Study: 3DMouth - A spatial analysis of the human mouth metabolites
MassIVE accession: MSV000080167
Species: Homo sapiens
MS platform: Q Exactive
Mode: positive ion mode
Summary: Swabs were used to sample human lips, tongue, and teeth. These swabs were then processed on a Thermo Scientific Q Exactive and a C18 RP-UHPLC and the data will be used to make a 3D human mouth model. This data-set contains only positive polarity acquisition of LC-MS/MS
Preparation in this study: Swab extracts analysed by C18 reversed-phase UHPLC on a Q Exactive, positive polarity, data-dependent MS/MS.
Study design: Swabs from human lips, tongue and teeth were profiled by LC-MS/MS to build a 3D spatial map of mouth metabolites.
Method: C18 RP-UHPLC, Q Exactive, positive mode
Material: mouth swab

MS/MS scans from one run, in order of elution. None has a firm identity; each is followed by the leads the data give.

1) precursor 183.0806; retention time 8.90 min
{105.0338, 100.00%} C7H5O+ benzoyl;{113.9639, 25.39%};{117.9799, 20.98%};{183.0803, 19.90%} precursor;{131.9742, 14.38%};{116.9721, 9.61%};{106.0372, 8.95%};{159.9691, 5.84%};{155.9745, 5.79%};{114.9565, 4.98%};{95.0495, 4.69%} C6H7O+;{161.9694, 4.63%};{132.9670, 4.16%};{115.9642, 3.96%}
Which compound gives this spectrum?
[M+H]+ of C13H10O, probably Benzophenone, O=C(c1ccccc1)c1ccccc1. Confidence 0.76.
Candidates for C13H10O [M+H]+, with the chance of each: Benzophenone, O=C(c1ccccc1)c1ccccc1 0.76; none of these 0.24

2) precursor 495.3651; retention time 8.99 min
{495.3646, 100.00%} precursor;{103.0758, 7.37%} C5H11O2+;{441.2145, 3.72%};{455.2646, 3.18%};{91.0587, 1.56%};{434.2182, 1.33%};{155.0723, 1.25%};{89.0610, 1.19%};{453.3174, 1.11%} C24H46NaO6+;{147.1034, 0.96%} C7H15O3+;{359.0329, 0.61%};{133.0870, 0.59%}
Annotation?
[M+Na]+ of C27H52O6; a weak lead is CCCCCCCCC=CCCCCCCCC(=O)OCCOCCOCCOCCOC or something close to it. Likely class: Fatty Acyls. This ion alone may not settle the call. Confidence 0.59.

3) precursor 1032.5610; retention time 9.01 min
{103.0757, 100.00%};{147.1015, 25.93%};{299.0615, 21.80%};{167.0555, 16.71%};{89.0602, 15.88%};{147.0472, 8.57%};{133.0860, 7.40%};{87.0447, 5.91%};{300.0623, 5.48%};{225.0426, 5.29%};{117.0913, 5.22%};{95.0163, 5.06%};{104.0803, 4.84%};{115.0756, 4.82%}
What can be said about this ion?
By mass alone: 89.0602 C4H9O2+, 87.0447 C4H7O2+.

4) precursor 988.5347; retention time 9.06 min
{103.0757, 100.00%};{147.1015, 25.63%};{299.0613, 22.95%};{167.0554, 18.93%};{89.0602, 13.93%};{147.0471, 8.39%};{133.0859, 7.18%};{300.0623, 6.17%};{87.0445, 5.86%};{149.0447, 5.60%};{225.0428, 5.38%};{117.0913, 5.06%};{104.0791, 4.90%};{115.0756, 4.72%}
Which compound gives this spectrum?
By mass alone: 89.0602 C4H9O2+, 87.0445 C4H7O2+.

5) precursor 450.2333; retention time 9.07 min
{155.0701, 100.00%};{433.2065, 81.40%} C20H33O10+;{434.2098, 24.40%};{173.0807, 22.12%};{217.1068, 17.30%} C10H17O5+;{111.0443, 11.91%} C6H7O2+;{389.1801, 10.63%} C18H29O9+;{156.0735, 9.84%};{83.0497, 4.51%} C5H7O+;{129.0546, 3.46%};{435.2119, 3.42%};{127.0754, 3.35%};{390.1835, 2.47%};{261.1331, 2.35%}
Annotation?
[M+NH4]+ of C20H32O10, probably 1,4,7,14,17,20-hexaoxacyclohexacosane-8,13,21,26-tetrone, O=C1CCCCC(=O)OCCOCCOC(=O)CCCCC(=O)OCCOCCO1. Likely class: Carboxylic acids and derivatives. Confidence 0.74.
Candidates for C20H32O10 [M+NH4]+, with the chance of each: 1,4,7,14,17,20-hexaoxacyclohexacosane-8,13,21,26-tetrone, O=C1CCCCC(=O)OCCOCCOC(=O)CCCCC(=O)OCCOCCO1 0.74; none of these 0.26

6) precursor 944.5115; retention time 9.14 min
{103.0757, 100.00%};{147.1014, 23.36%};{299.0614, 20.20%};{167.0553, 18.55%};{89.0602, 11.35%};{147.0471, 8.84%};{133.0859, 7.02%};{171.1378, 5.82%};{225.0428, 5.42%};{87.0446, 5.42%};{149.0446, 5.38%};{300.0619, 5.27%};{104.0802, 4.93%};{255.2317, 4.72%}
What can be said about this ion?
By mass alone: 89.0602 C4H9O2+, 87.0446 C4H7O2+.

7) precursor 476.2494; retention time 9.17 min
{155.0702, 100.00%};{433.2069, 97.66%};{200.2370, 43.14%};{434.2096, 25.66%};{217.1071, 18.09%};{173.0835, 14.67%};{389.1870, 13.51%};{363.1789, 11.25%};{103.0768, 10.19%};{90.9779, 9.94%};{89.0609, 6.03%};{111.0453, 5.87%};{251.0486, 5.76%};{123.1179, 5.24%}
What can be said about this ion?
By mass alone: 123.1179 C9H15+, 89.0609 C4H9O2+.

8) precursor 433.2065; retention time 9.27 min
{155.0701, 100.00%};{433.2064, 28.32%} precursor;{173.0807, 21.19%};{111.0443, 15.61%} C6H7O2+;{217.1068, 14.92%} C10H17O5+;{156.0735, 10.17%};{83.0497, 7.69%} C5H7O+;{389.1801, 6.89%} C18H29O9+;{129.0546, 5.29%} C6H9O3+;{127.0754, 5.19%} C7H11O2+;{113.0599, 2.56%};{174.0841, 2.39%};{101.0600, 2.26%};{199.0964, 2.06%}
Annotation?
Tentatively 1,4,7,14,17,20-hexaoxacyclohexacosane-8,13,21,26-tetrone, O=C1CCCCC(=O)OCCOCCOC(=O)CCCCC(=O)OCCOCCO1 (C20H32O10, [M+H]+). Likely class: Carboxylic acids and derivatives. Confidence 0.67.
Candidates for C20H32O10 [M+H]+, with the chance of each: 1,4,7,14,17,20-hexaoxacyclohexacosane-8,13,21,26-tetrone, O=C1CCCCC(=O)OCCOCCOC(=O)CCCCC(=O)OCCOCCO1 0.67; none of these 0.33

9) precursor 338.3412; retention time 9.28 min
{338.3412, 100.00%} precursor;{83.0861, 54.69%} C6H11+;{97.1016, 53.91%} C7H13+;{95.0859, 37.33%} C7H11+;{81.0704, 32.06%} C6H9+;{321.3143, 27.51%} C22H41O+;{121.1013, 27.05%} C9H13+;{135.1168, 26.95%} C10H15+;{303.3042, 24.99%} C22H39+;{100.0772, 24.00%} C5H10NO+;{111.1170, 21.94%} C8H15+;{109.1014, 21.14%} C8H13+;{149.1325, 19.06%} C11H17+;{114.0917, 18.27%} C6H12NO+
Which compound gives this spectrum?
C22H44NO+; most likely C22H43NO as [M+H]+. No structure assigned. Likely class: Fatty Acyls. Confidence 0.97.

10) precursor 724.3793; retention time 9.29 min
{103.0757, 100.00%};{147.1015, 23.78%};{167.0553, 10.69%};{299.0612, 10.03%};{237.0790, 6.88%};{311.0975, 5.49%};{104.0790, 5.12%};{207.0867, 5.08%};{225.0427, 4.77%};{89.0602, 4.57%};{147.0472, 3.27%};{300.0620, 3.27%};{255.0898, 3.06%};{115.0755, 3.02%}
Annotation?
Tentative formulas, best first: C30H62NO16S+ (96% of fragment height).

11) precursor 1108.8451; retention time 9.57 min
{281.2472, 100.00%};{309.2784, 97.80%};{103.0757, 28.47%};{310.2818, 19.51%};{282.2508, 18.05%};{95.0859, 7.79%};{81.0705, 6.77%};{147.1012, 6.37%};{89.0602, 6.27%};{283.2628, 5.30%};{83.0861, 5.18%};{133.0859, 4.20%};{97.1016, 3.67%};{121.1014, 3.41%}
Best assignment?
By mass alone: 89.0602 C4H9O2+, 83.0861 C6H11+.

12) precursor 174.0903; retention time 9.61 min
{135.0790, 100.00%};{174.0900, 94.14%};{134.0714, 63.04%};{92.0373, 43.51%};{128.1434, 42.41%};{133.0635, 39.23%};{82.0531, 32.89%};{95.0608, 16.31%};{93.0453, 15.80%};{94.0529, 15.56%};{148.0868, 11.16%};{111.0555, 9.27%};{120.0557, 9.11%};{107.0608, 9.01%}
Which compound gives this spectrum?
Unknown.

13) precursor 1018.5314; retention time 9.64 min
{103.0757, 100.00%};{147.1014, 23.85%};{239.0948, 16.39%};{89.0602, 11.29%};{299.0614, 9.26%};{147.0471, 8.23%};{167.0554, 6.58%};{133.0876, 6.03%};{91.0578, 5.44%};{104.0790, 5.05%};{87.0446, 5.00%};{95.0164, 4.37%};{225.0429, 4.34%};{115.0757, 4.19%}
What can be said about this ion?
By mass alone: 89.0602 C4H9O2+, 87.0446 C4H7O2+.

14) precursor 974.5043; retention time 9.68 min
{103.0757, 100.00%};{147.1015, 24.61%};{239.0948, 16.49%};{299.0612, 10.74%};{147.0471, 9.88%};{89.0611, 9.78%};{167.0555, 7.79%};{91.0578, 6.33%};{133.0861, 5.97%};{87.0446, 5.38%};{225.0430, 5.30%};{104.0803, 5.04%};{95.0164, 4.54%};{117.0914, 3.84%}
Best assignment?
By mass alone: 89.0611 C4H9O2+, 87.0446 C4H7O2+.

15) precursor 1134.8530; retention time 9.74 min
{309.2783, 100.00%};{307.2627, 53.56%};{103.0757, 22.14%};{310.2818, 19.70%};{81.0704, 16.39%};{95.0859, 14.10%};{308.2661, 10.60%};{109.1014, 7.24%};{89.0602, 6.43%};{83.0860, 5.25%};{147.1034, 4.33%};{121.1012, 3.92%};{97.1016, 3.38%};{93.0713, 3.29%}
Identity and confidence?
By mass alone: 89.0602 C4H9O2+, 83.0860 C6H11+.
